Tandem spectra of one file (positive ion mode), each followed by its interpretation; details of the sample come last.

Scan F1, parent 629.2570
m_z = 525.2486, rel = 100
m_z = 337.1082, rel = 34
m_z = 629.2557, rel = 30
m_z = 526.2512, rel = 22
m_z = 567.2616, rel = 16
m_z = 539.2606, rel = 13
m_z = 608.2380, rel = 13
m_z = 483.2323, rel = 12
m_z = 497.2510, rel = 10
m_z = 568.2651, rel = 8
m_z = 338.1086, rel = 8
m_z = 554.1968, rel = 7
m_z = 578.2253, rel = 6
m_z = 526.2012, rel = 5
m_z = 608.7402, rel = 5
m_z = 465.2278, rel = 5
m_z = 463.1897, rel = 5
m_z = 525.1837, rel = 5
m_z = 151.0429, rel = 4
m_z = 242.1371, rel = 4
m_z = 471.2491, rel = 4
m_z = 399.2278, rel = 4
Tentative composition C31H42NaO12+. It comes off at 227 s.

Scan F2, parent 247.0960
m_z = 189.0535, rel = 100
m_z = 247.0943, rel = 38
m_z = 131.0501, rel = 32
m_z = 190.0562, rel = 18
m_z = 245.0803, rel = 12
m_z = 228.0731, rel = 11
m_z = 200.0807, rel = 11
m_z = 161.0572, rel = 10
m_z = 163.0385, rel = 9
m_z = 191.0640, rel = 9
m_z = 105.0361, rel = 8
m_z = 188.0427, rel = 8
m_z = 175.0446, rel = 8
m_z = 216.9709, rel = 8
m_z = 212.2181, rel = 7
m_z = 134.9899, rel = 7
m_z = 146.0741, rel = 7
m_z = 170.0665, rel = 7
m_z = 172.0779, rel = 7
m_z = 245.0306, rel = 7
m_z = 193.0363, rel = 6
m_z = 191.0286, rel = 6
C14H15O4+; most likely C14H14O4 as [M+H]+. No structure assigned. It comes off at 228 s.
Candidates for C14H14O4 [M+H]+, with the chance of each: 7-methoxy-8-(3-oxobutyl)chromen-2-one, COc1ccc2ccc(=O)oc2c1CCC(C)=O, p=14%; none of these, p=86%

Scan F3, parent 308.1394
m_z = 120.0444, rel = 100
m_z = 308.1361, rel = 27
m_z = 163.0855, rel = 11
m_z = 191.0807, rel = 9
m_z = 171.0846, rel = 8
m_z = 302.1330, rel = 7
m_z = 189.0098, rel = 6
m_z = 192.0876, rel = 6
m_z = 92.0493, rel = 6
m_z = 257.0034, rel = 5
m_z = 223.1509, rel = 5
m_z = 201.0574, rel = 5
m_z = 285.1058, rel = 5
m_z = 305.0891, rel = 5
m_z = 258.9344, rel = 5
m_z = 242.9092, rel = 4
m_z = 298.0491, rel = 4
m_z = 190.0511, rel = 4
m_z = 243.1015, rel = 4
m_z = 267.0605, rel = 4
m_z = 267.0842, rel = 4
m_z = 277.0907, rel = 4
C18H18N3O2+; most likely C18H17N3O2 as [M+H]+. No structure assigned. It comes off at 228 s.

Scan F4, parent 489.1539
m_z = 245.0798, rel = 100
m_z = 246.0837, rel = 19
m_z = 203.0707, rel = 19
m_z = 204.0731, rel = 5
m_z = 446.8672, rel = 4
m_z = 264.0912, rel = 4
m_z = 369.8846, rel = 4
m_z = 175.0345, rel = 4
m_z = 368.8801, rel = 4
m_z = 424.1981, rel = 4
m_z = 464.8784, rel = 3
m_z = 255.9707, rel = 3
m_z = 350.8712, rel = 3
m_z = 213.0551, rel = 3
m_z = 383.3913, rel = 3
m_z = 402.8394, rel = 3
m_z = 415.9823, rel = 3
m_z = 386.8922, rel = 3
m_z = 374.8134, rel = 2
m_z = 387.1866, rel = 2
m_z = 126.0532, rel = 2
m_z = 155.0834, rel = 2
Composition C28H25O8+; not identified further. A better scan would help confirm this. It comes off at 232 s.

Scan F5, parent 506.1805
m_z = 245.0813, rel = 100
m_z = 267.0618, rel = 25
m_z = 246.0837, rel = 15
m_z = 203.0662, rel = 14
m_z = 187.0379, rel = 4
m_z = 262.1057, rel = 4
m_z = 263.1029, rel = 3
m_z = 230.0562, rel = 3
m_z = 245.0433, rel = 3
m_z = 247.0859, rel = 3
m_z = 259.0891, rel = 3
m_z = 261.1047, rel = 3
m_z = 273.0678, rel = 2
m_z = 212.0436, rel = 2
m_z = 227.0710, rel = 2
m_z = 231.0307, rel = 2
Tentative composition C28H28NO8+. This ion alone may not settle the call. It comes off at 233 s.

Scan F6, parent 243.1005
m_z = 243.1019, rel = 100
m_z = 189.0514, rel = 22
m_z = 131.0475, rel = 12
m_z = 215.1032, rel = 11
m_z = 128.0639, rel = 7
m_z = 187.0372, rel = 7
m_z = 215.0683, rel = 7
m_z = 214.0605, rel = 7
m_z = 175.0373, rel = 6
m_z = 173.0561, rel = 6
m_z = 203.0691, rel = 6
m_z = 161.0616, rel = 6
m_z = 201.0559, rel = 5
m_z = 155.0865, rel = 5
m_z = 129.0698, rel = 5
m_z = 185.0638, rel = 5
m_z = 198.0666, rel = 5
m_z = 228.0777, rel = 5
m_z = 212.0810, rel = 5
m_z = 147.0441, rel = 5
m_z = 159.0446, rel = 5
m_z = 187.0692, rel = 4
Composition C15H15O3+; not identified further. It comes off at 237 s.

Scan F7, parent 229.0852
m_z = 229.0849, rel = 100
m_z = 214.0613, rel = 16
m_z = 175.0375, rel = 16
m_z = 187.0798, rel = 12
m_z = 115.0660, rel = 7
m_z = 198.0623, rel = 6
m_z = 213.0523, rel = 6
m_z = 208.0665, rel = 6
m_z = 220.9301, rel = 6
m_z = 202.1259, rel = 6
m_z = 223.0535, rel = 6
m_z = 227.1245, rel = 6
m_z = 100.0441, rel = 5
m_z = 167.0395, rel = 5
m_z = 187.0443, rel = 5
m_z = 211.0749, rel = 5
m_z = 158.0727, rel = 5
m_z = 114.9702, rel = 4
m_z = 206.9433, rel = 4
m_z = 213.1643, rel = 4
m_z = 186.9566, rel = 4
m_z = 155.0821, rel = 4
Composition C14H13O3+; not identified further. It comes off at 238 s.

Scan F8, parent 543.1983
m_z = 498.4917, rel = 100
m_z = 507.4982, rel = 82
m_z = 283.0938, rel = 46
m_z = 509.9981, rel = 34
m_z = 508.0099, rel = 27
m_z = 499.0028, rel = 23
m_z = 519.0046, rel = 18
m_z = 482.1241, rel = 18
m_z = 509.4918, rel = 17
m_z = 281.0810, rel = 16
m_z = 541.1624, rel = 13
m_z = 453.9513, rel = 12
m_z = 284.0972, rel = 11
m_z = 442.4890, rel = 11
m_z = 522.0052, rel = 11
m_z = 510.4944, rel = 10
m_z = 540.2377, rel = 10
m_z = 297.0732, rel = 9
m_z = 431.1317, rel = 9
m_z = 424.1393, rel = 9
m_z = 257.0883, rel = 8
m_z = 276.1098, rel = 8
Composition C30H32NaO8+; not identified further. A better scan would help confirm this. Much of the strong signal is not assigned to this ion. It comes off at 240 s.

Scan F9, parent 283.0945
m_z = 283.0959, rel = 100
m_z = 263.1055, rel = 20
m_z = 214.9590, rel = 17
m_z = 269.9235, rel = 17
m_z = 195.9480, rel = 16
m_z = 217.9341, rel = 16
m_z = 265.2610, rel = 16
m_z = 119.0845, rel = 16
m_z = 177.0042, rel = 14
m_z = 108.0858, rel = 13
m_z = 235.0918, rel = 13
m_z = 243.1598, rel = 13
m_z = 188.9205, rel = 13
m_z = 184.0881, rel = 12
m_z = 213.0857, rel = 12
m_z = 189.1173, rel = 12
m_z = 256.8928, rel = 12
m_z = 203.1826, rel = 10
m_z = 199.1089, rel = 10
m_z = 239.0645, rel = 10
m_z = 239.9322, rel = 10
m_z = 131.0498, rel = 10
Composition C15H16NaO4+; not identified further. This ion alone may not settle the call. Much of the strong signal is not assigned to this ion. It comes off at 241 s.

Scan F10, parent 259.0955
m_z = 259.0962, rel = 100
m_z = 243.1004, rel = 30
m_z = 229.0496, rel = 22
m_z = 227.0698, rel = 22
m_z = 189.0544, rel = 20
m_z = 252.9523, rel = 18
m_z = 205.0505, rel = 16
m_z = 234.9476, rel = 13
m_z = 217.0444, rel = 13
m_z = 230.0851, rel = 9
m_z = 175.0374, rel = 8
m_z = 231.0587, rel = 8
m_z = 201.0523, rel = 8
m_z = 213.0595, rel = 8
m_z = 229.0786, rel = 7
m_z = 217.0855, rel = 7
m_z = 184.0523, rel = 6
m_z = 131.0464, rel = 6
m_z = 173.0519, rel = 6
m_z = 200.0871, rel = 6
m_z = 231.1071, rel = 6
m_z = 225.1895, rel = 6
Tentative composition C15H15O4+. It comes off at 243 s.

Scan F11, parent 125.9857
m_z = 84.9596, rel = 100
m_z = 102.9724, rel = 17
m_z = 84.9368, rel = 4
Likely calcium adduct ion: CaC3H4NO2+. A better scan would help confirm this. It comes off at 243 s.

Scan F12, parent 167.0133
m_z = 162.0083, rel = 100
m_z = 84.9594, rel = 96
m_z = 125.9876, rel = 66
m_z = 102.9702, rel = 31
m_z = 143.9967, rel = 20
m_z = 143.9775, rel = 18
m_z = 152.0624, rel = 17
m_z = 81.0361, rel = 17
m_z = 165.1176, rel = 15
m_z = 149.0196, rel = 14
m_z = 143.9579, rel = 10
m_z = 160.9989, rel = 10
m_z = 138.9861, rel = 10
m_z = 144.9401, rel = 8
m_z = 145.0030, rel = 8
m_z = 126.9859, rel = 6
Likely manganese adduct ion: MnC6H10NO+. It comes off at 243 s.

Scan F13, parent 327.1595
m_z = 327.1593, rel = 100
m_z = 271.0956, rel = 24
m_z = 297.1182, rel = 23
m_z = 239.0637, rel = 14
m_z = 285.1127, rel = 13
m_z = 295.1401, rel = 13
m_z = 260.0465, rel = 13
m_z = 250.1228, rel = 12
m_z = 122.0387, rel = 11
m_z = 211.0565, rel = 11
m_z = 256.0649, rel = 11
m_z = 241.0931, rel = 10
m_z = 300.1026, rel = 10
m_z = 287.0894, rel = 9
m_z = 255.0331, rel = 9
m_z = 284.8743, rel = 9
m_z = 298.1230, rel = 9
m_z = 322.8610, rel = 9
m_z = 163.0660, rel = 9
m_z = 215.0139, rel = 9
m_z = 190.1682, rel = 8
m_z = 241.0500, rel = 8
Tentative composition C20H23O4+. A better scan would help confirm this. It comes off at 247 s.

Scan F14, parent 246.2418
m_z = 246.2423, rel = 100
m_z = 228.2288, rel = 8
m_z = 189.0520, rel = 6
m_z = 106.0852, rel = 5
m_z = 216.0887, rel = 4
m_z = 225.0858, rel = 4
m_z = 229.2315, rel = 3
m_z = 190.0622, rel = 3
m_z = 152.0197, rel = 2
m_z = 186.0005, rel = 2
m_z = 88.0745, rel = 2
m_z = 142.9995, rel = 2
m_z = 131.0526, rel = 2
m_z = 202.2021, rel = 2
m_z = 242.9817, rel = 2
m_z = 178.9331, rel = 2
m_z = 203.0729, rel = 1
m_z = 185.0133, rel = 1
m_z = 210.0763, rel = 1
Tentative composition C14H32NO2+. A better scan would help confirm this. It comes off at 254 s.

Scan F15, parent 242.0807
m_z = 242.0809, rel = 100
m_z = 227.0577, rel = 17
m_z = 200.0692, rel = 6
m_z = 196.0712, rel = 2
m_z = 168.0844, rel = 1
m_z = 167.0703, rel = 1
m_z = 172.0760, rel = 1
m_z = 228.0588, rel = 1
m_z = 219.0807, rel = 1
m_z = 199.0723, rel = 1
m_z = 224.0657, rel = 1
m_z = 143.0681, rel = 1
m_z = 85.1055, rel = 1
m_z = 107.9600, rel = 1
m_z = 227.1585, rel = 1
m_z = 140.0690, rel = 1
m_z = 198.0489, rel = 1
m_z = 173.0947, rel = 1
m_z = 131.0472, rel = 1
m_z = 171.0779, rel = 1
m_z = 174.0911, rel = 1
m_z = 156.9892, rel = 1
Composition C14H12NO3+; not identified further. A better scan would help confirm this. It comes off at 255 s.

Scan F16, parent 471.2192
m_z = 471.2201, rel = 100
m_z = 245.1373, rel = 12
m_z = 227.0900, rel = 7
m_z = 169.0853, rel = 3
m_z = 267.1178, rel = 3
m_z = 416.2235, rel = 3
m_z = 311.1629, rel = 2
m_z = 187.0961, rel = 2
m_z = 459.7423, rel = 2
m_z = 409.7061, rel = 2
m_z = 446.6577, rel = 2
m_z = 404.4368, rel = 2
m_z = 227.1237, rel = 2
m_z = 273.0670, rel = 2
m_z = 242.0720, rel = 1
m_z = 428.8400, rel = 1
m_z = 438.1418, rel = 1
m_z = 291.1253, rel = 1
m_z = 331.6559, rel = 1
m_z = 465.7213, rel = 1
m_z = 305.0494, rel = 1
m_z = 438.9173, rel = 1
C21H36NaO10+; most likely C21H36O10 as [M+Na]+. No structure assigned. A better scan would help confirm this. It comes off at 255 s.

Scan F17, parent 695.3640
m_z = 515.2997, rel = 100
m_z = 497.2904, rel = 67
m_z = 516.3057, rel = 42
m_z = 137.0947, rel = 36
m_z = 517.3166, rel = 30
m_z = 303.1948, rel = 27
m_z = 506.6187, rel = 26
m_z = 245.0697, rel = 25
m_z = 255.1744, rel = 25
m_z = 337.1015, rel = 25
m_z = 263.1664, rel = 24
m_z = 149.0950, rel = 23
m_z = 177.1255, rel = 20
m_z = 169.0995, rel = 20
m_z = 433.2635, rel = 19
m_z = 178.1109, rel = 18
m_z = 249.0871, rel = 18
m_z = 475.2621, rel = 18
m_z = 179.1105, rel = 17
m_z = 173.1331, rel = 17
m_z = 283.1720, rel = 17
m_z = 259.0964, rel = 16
Tentative composition C36H55O13+. It comes off at 255 s.
Candidates for C36H54O13 [M+H]+, with the chance of each: cucurbitacin K 2-O-glucopyranoside, CC1(C)C(=O)C(OC2OC(CO)C(O)C(O)C2O)=CC2C1=CCC1C2(C)C(=O)CC2(C)C(C(C)(O)C(=O)CC(O)C(C)(C)O)C(O)CC12C, p=18%; none of these, p=82%

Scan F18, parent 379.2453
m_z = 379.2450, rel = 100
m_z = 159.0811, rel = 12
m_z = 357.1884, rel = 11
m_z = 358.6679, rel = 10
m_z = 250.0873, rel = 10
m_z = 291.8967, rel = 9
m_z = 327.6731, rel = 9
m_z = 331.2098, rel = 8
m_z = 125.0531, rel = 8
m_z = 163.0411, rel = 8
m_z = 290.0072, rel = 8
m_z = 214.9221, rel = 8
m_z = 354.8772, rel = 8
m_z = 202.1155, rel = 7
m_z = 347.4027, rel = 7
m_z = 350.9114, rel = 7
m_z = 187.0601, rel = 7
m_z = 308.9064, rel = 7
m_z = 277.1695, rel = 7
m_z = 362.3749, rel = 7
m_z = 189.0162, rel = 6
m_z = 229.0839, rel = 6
Tentative composition C20H36NaO5+. A better scan would help confirm this. It comes off at 258 s.

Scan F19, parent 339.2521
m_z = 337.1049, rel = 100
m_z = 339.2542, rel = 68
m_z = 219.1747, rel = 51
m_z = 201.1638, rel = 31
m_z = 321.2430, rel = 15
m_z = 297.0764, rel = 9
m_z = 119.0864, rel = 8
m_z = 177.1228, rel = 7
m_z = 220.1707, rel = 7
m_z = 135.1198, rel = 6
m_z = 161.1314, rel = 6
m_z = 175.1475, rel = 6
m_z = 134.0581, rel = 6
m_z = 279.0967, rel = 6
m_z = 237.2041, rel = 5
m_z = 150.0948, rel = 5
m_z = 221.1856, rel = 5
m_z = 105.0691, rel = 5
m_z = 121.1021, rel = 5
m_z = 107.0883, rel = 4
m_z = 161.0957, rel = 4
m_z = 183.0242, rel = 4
Tentative composition C20H35O4+. It comes off at 259 s.

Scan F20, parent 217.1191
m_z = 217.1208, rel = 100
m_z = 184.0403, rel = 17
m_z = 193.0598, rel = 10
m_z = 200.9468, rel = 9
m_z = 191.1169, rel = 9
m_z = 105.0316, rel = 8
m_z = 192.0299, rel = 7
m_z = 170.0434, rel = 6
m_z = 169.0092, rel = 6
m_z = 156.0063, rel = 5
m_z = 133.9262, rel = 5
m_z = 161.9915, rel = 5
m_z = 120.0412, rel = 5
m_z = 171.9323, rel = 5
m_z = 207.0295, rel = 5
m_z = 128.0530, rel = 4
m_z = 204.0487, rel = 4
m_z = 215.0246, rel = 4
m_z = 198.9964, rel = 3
Composition C12H18NaO2+; not identified further. This ion alone may not settle the call. It comes off at 259 s.

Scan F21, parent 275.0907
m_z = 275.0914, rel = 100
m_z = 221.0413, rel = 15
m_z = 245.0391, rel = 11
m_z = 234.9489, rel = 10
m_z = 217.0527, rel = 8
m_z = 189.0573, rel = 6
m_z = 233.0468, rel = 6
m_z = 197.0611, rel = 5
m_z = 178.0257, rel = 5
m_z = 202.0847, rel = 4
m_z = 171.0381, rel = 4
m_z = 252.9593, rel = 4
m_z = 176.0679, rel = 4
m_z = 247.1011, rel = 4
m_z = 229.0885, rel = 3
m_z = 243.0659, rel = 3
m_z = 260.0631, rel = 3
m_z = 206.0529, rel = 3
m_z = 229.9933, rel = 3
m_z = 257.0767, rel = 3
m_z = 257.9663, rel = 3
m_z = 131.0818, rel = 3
Composition C15H15O5+; not identified further. It comes off at 260 s.

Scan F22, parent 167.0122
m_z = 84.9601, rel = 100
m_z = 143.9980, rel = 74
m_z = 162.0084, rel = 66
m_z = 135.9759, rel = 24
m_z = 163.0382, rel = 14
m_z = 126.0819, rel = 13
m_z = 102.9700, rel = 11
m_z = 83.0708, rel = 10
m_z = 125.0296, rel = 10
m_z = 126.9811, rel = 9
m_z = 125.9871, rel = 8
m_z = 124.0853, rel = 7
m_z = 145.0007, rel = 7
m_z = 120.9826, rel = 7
Likely calcium adduct ion: CaC5H7N2O2+. It comes off at 264 s.

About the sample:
Organism or sample type: Citrus sinensis
MS platform: maXis 4G
Preparation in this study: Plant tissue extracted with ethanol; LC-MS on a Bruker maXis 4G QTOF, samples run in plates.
Strain: Parson Brown
Genotype: rootstock: Sour Orange
Hlb disease rating: 4
Material: Roots
Health: Sick
Data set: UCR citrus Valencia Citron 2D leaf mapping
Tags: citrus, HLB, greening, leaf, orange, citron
